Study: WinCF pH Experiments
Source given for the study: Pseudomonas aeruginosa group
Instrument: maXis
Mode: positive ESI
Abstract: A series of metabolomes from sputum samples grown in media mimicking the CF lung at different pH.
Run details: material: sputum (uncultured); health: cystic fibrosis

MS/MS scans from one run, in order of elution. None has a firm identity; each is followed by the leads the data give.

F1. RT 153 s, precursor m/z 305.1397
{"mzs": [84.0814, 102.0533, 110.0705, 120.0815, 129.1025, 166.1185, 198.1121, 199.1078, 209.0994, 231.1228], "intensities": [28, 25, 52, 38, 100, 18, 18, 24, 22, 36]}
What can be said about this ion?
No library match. Formula: undetermined. Low-mass fragments fit 129.1025 C6H13N2O+, 120.0815 C8H10N+, 110.0705 C5H8N3+, 84.0814 C5H10N+. Often a marker: 120.0815 (phenylalanine immonium), 110.0705 (histidine immonium), 84.0814 (lysine or pipecolate immonium); isomers are possible.

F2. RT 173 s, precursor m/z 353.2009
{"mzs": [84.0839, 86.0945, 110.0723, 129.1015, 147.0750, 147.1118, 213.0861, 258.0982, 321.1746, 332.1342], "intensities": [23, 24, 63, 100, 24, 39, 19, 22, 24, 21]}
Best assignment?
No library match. Formula: undetermined. Losses from the precursor: CH4O to 321.1746. Low-mass fragments fit 147.1118 C6H15N2O2+.

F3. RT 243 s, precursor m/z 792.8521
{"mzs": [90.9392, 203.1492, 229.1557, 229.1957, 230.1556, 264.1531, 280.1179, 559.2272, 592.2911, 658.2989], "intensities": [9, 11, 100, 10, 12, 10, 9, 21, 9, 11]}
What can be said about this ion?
Tentative composition C53H110NO2+. Much of the strong signal is not assigned to this ion.

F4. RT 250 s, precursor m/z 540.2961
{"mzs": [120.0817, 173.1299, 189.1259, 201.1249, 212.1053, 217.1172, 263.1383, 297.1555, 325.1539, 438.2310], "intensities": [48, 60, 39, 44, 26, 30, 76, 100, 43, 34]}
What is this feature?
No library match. Formula: undetermined. Low-mass fragments fit 120.0817 C8H10N+. Often a marker: 120.0817 (phenylalanine immonium); isomers are possible.

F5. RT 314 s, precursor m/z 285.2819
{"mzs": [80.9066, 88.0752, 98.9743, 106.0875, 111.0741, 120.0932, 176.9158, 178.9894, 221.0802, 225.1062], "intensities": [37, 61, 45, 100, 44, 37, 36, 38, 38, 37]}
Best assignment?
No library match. Formula: undetermined.

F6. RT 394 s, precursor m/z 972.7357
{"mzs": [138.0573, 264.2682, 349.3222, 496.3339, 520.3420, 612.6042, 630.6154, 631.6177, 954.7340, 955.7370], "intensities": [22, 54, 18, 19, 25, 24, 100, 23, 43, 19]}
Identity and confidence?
Lipid Hex2Cer 42:2;O2 (C54H101NO13, [M+H]+); chains and positions are not fixed.

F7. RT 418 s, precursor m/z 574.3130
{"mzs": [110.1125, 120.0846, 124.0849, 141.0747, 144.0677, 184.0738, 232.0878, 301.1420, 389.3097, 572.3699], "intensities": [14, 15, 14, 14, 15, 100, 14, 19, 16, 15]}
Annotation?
Tentative composition C28H49NO9P+.

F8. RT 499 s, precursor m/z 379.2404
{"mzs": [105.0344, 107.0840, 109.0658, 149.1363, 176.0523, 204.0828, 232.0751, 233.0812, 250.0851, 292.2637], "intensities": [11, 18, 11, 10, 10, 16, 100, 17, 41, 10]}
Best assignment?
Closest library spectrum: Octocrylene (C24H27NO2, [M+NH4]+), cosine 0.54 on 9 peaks; too weak to name it. Formula: undetermined.
